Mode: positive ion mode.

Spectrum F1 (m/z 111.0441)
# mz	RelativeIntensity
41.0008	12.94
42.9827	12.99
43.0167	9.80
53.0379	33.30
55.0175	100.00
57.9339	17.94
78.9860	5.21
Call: Likely formula C6H6O2 ([M+H]+, ion C6H7O2+). (p = 0.90). Retention 114 s.
Peak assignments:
  55.0175 = C3H3O+ loss of C3H4O
  53.0379 = C4H5+ loss of C2H2O2
  43.0167 = C2H3O+ loss of C4H4O
  41.0008 = C2HO+ loss of C4H6O
Ranked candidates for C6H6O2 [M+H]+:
  2-Acetylfuran, CC(=O)c1ccco1: 0.24
  other: 0.76

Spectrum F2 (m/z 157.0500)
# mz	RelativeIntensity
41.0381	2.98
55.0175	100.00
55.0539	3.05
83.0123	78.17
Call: Likely formula C7H8O4 ([M+H]+, ion C7H9O4+). (p = 0.89). Retention 116 s.
Peak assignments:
  83.0123 = C4H3O2+ loss of C3H6O2
  55.0175 = C3H3O+

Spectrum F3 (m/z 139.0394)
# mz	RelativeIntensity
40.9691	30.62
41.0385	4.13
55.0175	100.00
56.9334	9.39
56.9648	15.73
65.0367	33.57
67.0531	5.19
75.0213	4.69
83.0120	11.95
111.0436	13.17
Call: Ion formula C7H7O3+; adduct and structure open. This scan alone may not settle the call. (p = 0.97). Retention 119 s.
Peak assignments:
  111.0436 = C6H7O2+ loss of CO
  83.0120 = C4H3O2+ loss of C3H4O
  67.0531 = C5H7+ loss of C2O3
  55.0175 = C3H3O+ loss of C4H4O2
  41.0385 = C3H5+ loss of C4H2O3
Ranked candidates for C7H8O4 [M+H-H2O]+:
  4,7-dioxohept-5-enoic acid, O=CC=CC(=O)CCC(=O)O: 0.15
  Deoxypatulinic acid, O=C(O)CC1=COCCC1=O: 0.03
  other: 0.82

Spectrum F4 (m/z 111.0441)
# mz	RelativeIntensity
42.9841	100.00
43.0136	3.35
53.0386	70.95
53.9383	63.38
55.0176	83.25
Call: Likely formula C6H6O2 ([M+H]+, ion C6H7O2+). Much of the strong signal is not assigned to this ion. Retention 120 s.

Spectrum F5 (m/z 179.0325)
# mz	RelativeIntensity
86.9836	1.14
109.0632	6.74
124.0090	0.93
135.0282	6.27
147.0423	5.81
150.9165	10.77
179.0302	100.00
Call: Tentative composition C7H8NaO4+. Another ion of the same compound would help confirm this. Retention 121 s.

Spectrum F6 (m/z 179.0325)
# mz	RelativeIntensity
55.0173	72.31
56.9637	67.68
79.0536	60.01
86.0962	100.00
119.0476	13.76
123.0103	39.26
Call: Small ions: 79.0536 C6H7+, 55.0173 C3H3O+. Formula: undetermined. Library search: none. Retention 121 s.

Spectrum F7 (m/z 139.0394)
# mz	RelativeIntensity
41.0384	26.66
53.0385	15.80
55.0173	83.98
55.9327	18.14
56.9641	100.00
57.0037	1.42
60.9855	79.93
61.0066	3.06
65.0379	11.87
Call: Tentative composition C7H7O3+. Much of the strong signal is not assigned to this ion. Retention 122 s.

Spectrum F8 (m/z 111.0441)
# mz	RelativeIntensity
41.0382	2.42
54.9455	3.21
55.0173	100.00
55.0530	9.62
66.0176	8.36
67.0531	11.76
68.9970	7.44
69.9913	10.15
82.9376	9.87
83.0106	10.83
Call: Tentative composition C6H7O2+. (p = 0.89). Retention 124 s.
Peak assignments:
  68.9970 = C3HO2+ loss of C3H6
  67.0531 = C5H7+ loss of CO2
  55.0530 = C4H7+ loss of C2O2
  55.0173 = C3H3O+ loss of C3H4O
Ranked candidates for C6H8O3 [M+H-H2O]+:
  3,4-dihydro-2H-pyran-5-carboxylic acid, O=C(O)C1=COCCC1: 0.06
  O=C1CCOC=C1CO (in silico): 0.06
  other: 0.88

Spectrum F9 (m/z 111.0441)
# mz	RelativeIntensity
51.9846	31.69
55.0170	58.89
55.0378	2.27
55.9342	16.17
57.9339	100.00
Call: Tentative composition C6H7O2+. Much of the strong signal is not assigned to this ion. Retention 124 s.

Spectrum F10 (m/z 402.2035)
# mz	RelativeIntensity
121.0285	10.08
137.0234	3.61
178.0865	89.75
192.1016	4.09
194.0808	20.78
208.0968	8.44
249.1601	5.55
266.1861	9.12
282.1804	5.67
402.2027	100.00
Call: Tentative composition C21H28N3O5+. Likely class: Benzene and substituted derivatives. (p = 0.70). Retention 129 s.
Peak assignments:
  402.2027 = C21H28N3O5+ (precursor)
  282.1804 = C14H24N3O3+
  266.1861 = C14H24N3O2+
  249.1601 = C14H21N2O2+
  208.0968 = C11H14NO3+
  194.0808 = C10H12NO3+
  192.1016 = C11H14NO2+
  178.0865 = C10H12NO2+
  137.0234 = C7H5O3+
  121.0285 = C7H5O2+

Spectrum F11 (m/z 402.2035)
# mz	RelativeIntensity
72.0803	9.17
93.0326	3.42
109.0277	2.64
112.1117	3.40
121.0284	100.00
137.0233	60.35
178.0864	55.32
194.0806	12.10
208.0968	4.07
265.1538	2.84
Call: Tentative composition C21H28N3O5+. Likely class: Benzene and substituted derivatives. (p = 0.70). Retention 129 s.
Peak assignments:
  208.0968 = C11H14NO3+
  194.0806 = C10H12NO3+
  178.0864 = C10H12NO2+
  137.0233 = C7H5O3+
  121.0284 = C7H5O2+
  72.0803 = C4H10N+

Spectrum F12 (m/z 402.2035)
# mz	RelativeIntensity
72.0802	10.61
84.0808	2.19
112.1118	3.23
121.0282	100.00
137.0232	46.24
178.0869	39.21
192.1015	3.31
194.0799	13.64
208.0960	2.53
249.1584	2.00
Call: Tentative composition C21H28N3O5+. Likely class: Benzene and substituted derivatives. (p = 0.70). Retention 132 s.
Peak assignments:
  194.0799 = C10H12NO3+
  178.0869 = C10H12NO2+
  137.0232 = C7H5O3+
  121.0282 = C7H5O2+
  72.0802 = C4H10N+

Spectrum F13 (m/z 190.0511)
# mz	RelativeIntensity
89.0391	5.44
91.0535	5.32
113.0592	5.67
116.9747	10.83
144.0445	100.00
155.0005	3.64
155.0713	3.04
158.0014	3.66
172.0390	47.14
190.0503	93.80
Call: Likely Kynurenic acid, O=C(O)c1cc(=O)c2ccccc2[nH]1 (C10H7NO3, [M+H]+). (p = 0.76). Retention 133 s.
Peak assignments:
  190.0503 = C10H8NO3+ (precursor)
  172.0390 = C10H6NO2+ loss of H2O
  144.0445 = C9H6NO+ loss of CH2O2
  91.0535 = C7H7+ loss of C3HNO3
  89.0391 = C7H5+
Ranked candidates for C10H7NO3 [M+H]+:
  Kynurenic acid, O=C(O)c1cc(=O)c2ccccc2[nH]1: 0.76
  8-hydroxy-2-quinolinecarboxylic acid, O=C(O)c1ccc2cccc(O)c2n1: 0.04
  other: 0.20

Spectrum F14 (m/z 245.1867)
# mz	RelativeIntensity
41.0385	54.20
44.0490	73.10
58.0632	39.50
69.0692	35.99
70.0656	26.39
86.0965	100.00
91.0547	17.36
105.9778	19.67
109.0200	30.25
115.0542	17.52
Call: Likely formula C12H24N2O3 ([M+H]+, ion C12H25N2O3+). Likely class: Carboxylic acids and derivatives. (p = 0.81). Retention 133 s.
Peak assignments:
  115.0542 = C9H7+
  91.0547 = C7H7+
  86.0965 = C5H12N+
  70.0656 = C4H8N+
  69.0692 = C5H9+
  44.0490 = C2H6N+
  41.0385 = C3H5+

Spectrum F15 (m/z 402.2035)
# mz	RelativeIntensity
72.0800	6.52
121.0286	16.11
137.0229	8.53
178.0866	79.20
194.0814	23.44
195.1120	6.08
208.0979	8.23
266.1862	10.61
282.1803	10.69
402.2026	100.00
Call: Tentative composition C21H28N3O5+. Likely class: Benzene and substituted derivatives. (p = 0.70). Retention 134 s.
Peak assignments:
  402.2026 = C21H28N3O5+ (precursor)
  282.1803 = C14H24N3O3+
  266.1862 = C14H24N3O2+
  208.0979 = C14H12N2+•
  195.1120 = C10H15N2O2+
  194.0814 = C10H12NO3+
  178.0866 = C10H12NO2+
  137.0229 = C7H5O3+
  121.0286 = C7H5O2+
  72.0800 = C4H10N+

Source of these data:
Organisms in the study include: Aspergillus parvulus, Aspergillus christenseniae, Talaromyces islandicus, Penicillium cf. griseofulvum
Mass spectrometer: 6545 Q-TOF LC/MS
Title: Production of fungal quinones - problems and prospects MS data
